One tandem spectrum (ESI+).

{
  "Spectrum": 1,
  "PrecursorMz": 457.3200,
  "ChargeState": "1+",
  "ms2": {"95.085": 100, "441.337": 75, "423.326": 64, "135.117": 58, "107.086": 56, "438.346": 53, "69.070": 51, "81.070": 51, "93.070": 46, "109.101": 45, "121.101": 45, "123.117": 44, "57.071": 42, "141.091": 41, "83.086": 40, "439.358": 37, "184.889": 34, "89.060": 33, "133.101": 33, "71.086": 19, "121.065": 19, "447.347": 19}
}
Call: Fragments with one fitting formula: 135.117 C10H15+, 133.101 C10H13+, 123.117 C9H15+, 121.101 C9H13+, 109.101 C8H13+, 107.086 C8H11+, 95.085 C7H11+, 93.070 C7H9+, 89.060 C4H9O2+, 83.086 C6H11+, 81.070 C6H9+, 71.086 C5H11+, 69.070 C5H9+, 57.071 C4H9+. Elutes at 312 s.

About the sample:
Organism: Homo sapiens
MS platform: Q Exactive
This injection: extract: ethanol-water (9:1); material: feces; method: C18 reverse phase, positive ESI, Q Exactive; time: day 1
